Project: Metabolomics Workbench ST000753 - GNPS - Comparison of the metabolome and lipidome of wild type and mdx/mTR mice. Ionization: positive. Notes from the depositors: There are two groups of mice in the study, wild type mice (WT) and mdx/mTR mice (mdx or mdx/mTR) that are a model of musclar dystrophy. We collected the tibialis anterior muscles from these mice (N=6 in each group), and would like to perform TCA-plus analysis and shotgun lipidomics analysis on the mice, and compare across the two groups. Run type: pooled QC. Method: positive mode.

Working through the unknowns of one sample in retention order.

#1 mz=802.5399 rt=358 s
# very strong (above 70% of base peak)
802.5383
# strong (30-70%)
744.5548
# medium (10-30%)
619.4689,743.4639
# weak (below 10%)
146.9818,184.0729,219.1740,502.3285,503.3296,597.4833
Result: Tentative composition C46H77NO8P+.

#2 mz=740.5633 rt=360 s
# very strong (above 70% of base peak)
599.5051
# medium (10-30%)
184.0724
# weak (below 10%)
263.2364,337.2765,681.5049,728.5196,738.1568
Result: Ranked ion formulas (unconfirmed): C42H79NO7P+ (87% of fragment height); C49H74NO4+ (80% of fragment height).

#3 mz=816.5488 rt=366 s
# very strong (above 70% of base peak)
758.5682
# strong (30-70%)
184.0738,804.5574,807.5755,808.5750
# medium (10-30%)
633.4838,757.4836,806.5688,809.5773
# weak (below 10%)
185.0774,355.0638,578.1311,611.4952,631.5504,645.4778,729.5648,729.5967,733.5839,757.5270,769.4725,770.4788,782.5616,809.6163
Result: Tentative composition C45H80NNaO8P+.

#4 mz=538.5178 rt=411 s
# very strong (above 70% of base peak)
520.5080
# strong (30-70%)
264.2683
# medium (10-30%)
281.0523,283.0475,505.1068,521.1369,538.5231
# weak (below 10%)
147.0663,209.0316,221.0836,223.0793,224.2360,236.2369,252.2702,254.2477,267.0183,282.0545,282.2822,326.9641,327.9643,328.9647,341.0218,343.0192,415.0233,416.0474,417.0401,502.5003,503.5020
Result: A weak lead: Cer 34:1;O2, C34H67NO3, [M+H]+. A better scan would help confirm this. (p = 0.62).
Fragment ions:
- 236.2369 C16H30N+
- 264.2683 C18H34N+
- 502.5003 C34H64NO+ (2 H2O lost)
- 520.5080 C34H66NO2+ (H2O lost)
- 538.5231 precursor

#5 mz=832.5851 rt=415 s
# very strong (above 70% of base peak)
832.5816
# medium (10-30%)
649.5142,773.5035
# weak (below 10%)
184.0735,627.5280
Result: Ion C46H84NNaO8P+, likely [M+Na]+ of C46H84NO8P; structure open. (p = 0.80).
Fragment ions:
- 773.5035 C43H75NaO8P+ (C3H9N lost)
- 832.5816 precursor

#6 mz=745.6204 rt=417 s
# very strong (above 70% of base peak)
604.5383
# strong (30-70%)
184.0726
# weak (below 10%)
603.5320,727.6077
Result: Ion formula C42H86N2O6P+; adduct and structure open.

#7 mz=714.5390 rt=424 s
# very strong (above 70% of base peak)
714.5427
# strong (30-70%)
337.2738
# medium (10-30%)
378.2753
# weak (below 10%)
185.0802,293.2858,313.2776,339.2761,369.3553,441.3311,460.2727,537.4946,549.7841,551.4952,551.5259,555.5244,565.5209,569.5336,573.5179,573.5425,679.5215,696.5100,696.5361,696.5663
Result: Tentative composition C40H77NO7P+.
Fragment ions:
- 337.2738 C21H37O3+
- 378.2753 C19H41NO4P+
- 441.3311 C22H50O6P+
- 714.5427 precursor

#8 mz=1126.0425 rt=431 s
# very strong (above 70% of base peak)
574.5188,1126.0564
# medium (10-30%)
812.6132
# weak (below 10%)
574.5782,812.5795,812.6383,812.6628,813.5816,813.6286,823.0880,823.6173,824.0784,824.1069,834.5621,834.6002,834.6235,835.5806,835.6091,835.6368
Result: Ion formula C70H138N2NaO6+; adduct and structure open. Another ion of the same compound would help confirm this. Some main peaks are unassigned, so the spectrum may be mixed.

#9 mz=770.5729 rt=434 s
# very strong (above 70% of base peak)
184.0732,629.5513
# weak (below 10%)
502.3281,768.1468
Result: Tentative composition C43H81NO8P+. (p = 0.82).
Fragment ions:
- 184.0732 C5H15NO4P+
- 629.5513 C41H73O4+

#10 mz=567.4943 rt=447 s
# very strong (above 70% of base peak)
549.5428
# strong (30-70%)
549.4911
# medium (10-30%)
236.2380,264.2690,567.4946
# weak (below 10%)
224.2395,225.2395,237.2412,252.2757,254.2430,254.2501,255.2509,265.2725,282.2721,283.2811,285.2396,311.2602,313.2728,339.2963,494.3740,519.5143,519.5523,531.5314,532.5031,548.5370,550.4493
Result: Tentative composition C35H67O5+. A better scan would help confirm this. Some main peaks are unassigned, so the spectrum may be mixed.

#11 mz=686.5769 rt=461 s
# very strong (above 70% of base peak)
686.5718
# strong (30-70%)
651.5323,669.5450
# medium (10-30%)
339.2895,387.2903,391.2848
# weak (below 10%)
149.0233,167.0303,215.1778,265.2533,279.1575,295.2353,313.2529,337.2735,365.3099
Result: Ranked ion formulas (unconfirmed): C43H76NO5+ (93% of fragment height). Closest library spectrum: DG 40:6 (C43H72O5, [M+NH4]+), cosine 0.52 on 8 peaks; too weak to name it.

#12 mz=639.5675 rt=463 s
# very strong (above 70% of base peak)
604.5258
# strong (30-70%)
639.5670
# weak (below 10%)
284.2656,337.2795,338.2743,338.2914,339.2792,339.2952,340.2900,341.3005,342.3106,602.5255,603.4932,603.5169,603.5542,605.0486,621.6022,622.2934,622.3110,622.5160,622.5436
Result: Tentative composition C38H75N2O5+. Another ion of the same compound would help confirm this. (p = 0.86).
Fragment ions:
- 604.5258 C38H70NO4+ (H2O + NH3 lost)
- 622.5436 C38H72NO5+ (NH3 lost)
- 639.5670 precursor

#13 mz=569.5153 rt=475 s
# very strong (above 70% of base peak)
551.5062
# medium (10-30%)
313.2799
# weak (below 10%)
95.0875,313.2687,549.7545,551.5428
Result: Tentative composition C35H69O5+.
Fragment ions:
- 551.5062 C35H67O4+ (H2O lost)

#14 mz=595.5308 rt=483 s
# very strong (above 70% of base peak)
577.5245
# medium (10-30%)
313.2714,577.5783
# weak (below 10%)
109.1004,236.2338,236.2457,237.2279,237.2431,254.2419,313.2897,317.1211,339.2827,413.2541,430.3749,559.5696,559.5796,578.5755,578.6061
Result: Ion formula C37H71O5+; adduct and structure open. A better scan would help confirm this.

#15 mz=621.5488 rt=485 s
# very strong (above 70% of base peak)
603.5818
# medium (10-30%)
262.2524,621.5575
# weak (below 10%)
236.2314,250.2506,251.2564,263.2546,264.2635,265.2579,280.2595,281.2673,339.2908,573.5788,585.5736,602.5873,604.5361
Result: Tentative composition C39H73O5+. Some main peaks are unassigned, so the spectrum may be mixed.

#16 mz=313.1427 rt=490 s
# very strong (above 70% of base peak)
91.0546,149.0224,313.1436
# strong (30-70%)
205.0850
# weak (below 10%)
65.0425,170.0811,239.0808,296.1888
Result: [M+H]+ of C19H20O4; probably Benzyl butyl phthalate, CCCCOC(=O)c1ccccc1C(=O)OCc1ccccc1 or a near isomer. (p = 0.81).
Fragment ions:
- 91.0546 C7H7+
- 149.0224 C8H5O3+
- 205.0850 C12H13O3+
- 313.1436 precursor
Structure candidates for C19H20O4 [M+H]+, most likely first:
- Benzyl butyl phthalate, CCCCOC(=O)c1ccccc1C(=O)OCc1ccccc1 (0.45)
- none of these (0.55)

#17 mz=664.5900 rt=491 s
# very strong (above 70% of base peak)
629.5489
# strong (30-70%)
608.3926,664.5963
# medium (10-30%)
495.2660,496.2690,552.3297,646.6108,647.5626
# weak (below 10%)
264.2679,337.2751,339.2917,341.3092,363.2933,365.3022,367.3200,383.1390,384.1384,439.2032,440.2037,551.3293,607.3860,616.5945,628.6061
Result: Ion C41H78NO5+, likely [M+NH4]+ of C41H74O5; structure open.

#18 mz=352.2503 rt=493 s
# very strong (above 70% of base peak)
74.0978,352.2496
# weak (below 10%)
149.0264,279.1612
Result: Tentative composition C20H34NO4+. A better scan would help confirm this.

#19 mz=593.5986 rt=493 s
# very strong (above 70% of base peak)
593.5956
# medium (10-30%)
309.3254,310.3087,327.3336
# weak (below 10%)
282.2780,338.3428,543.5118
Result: [M+H]+ of C38H76N2O2; probably CCCCCCCCCCCCCCCCCC(=O)NCCNC(=O)CCCCCCCCCCCCCCCCC or a near isomer. Class: Fatty Acyls. (p = 0.74).
Fragment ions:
- 309.3254 C20H41N2+
- 310.3087 C20H40NO+
- 338.3428 C22H44NO+
- 593.5956 precursor
Structure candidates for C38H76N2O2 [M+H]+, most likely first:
- CCCCCCCCCCCCCCCCCC(=O)NCCNC(=O)CCCCCCCCCCCCCCCCC (0.74)
- none of these (0.26)
